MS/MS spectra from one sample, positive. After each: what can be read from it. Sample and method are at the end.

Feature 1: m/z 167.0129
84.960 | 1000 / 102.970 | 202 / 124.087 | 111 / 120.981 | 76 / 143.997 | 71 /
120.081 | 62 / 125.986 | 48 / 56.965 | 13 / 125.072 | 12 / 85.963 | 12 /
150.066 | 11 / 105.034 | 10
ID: Likely inorganic or metal-containing ion. Observed at 4.3 min.

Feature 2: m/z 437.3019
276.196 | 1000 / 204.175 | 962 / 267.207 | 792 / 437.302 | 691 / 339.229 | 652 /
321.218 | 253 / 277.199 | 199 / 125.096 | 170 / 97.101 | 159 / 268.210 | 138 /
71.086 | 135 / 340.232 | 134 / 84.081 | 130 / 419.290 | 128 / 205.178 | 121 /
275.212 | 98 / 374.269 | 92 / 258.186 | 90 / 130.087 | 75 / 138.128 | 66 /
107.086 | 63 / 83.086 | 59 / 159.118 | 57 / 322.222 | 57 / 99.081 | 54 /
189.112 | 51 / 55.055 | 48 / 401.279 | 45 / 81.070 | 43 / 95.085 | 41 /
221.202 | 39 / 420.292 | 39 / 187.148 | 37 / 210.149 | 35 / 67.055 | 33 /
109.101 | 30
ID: Tentative composition C24H41N2O5+. Observed at 4.3 min.
Peak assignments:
- m/z 437.302 precursor
- m/z 419.290 C24H39N2O4+
- m/z 401.279 C24H37N2O3+
- m/z 374.269 C23H36NO3+
- m/z 339.229 C18H31N2O4+
- m/z 321.218 C18H29N2O3+
- m/z 276.196 C17H26NO2+
- m/z 275.212 C17H27N2O+
- m/z 267.207 C15H27N2O2+
- m/z 258.186 C17H24NO+
- m/z 204.175 C14H22N+
- m/z 189.112 C9H17O4+
- m/z 159.118 C12H15+
- m/z 138.128 C9H16N+
- m/z 130.087 C6H12NO2+
- m/z 125.096 C8H13O+
- m/z 107.086 C8H11+
- m/z 99.081 C6H11O+
- m/z 97.101 C7H13+
- m/z 95.085 C7H11+
- m/z 84.081 C5H10N+
- m/z 83.086 C6H11+
- m/z 81.070 C6H9+
- m/z 71.086 C5H11+
- m/z 55.055 C4H7+

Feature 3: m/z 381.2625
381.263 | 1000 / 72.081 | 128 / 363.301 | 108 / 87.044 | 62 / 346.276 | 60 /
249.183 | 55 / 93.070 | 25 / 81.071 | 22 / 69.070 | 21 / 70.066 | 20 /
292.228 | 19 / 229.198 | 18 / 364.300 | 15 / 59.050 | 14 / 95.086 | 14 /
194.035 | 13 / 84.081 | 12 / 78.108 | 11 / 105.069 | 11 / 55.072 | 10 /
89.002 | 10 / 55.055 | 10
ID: By mass alone: 95.086 C7H11+, 93.070 C7H9+, 87.044 C4H7O2+, 84.081 C5H10N+, 81.071 C6H9+, 72.081 C4H10N+, 70.066 C4H8N+, 69.070 C5H9+, 59.050 C3H7O+, 55.055 C4H7+. Often a marker: 70.066 (proline immonium); isomers are possible. Observed at 4.3 min.

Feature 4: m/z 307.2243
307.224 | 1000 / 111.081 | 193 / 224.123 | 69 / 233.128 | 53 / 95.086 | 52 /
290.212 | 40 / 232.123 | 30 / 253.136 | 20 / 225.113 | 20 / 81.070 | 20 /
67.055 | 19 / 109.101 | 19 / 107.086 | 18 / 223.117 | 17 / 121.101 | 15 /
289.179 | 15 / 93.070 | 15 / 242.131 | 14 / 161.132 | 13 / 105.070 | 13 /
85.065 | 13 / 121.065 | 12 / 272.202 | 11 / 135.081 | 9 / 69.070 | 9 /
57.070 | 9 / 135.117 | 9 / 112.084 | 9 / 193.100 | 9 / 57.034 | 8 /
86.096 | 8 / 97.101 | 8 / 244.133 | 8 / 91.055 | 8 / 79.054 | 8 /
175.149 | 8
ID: By mass alone: 109.101 C8H13+, 107.086 C8H11+, 105.070 C8H9+, 95.086 C7H11+, 93.070 C7H9+, 81.070 C6H9+, 67.055 C5H7+. Observed at 4.3 min.

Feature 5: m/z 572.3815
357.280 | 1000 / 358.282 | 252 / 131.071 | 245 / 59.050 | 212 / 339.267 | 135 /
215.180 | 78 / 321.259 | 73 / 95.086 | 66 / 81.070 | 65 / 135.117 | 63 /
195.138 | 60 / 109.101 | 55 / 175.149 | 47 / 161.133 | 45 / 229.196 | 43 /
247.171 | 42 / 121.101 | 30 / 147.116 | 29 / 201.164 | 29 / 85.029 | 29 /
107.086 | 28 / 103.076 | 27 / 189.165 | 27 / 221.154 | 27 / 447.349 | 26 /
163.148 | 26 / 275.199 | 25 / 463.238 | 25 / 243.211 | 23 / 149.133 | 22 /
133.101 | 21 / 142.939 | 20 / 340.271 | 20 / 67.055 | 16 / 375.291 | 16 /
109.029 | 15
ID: Ion formula C30H54NO9+; adduct and structure open. Much of the strong signal is not assigned to this ion. Observed at 4.3 min.

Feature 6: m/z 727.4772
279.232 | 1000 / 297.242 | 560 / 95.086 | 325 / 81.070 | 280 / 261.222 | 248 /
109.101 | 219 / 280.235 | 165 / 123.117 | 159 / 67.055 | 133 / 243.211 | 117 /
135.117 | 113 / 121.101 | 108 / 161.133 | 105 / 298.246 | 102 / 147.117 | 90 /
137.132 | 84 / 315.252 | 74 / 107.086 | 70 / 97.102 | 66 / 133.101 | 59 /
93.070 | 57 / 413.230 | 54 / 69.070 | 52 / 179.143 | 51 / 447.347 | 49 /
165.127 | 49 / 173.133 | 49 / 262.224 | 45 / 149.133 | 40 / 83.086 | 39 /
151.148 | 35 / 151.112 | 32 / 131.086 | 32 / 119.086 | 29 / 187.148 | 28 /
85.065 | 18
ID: Tentative formulas, best first: C43H67O9+, score 0.18. By mass alone: 161.133 C12H17+, 147.117 C11H15+, 137.132 C10H17+, 135.117 C10H15+, 133.101 C10H13+, 123.117 C9H15+, 121.101 C9H13+, 109.101 C8H13+, 107.086 C8H11+, 97.102 C7H13+, 95.086 C7H11+, 93.070 C7H9+, 81.070 C6H9+, 69.070 C5H9+, 67.055 C5H7+. Observed at 4.3 min.

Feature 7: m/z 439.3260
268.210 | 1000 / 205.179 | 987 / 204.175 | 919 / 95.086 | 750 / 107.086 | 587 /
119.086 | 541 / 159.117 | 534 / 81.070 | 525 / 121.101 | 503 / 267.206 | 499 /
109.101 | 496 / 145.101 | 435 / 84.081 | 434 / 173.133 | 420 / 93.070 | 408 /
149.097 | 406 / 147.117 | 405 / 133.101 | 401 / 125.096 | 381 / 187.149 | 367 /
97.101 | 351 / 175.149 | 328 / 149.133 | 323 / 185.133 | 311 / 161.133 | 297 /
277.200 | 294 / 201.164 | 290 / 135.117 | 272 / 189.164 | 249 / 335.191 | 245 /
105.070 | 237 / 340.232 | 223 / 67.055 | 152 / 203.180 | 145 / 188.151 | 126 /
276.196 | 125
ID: By mass alone: 173.133 C13H17+, 161.133 C12H17+, 159.117 C12H15+, 149.133 C11H17+, 147.117 C11H15+, 145.101 C11H13+, 135.117 C10H15+, 133.101 C10H13+, 121.101 C9H13+, 119.086 C9H11+, 109.101 C8H13+, 107.086 C8H11+, 105.070 C8H9+, 97.101 C7H13+, 95.086 C7H11+, 93.070 C7H9+, 84.081 C5H10N+, 81.070 C6H9+, 67.055 C5H7+. Often a marker: 84.081 (lysine or pipecolate immonium); isomers are possible. Observed at 4.3 min.

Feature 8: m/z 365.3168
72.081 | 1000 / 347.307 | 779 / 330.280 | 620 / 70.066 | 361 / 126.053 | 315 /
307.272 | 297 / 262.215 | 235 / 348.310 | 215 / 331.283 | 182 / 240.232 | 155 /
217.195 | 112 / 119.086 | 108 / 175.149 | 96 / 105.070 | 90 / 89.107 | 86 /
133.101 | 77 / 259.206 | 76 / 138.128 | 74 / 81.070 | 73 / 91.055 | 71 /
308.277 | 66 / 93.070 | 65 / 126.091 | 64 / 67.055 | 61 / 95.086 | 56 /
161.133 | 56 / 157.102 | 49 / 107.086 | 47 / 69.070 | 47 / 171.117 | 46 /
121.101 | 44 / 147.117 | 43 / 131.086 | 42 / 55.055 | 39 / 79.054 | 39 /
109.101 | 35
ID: A weak lead: FA 18:3;O amide of putrescine, C22H40N2O2, [M+H]+. Observed at 4.3 min.
Peak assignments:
- m/z 347.307 C22H39N2O+
- m/z 330.280 C22H36NO+
- m/z 240.232 C15H30NO+
- m/z 217.195 C16H25+
- m/z 175.149 C13H19+
- m/z 171.117 C13H15+
- m/z 161.133 C12H17+
- m/z 157.102 C12H13+
- m/z 147.117 C11H15+
- m/z 138.128 C9H16N+
- m/z 133.101 C10H13+
- m/z 131.086 C10H11+
- m/z 126.091 C7H12NO+
- m/z 121.101 C9H13+
- m/z 119.086 C9H11+
- m/z 107.086 C8H11+
- m/z 105.070 C8H9+
- m/z 95.086 C7H11+
- m/z 93.070 C7H9+
- m/z 91.055 C7H7+
- m/z 89.107 C4H13N2+
- m/z 81.070 C6H9+
- m/z 72.081 C4H10N+
- m/z 70.066 C4H8N+
- m/z 69.070 C5H9+
- m/z 67.055 C5H7+

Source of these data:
Species: Mus musculus
Instrument: Q Exactive
Method: C18 UHPLC, Q Exactive, positive mode
Strain: C57BL/6N
Material: feces
Project: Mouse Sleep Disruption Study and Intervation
Keywords: Sleep Disruption
Accession: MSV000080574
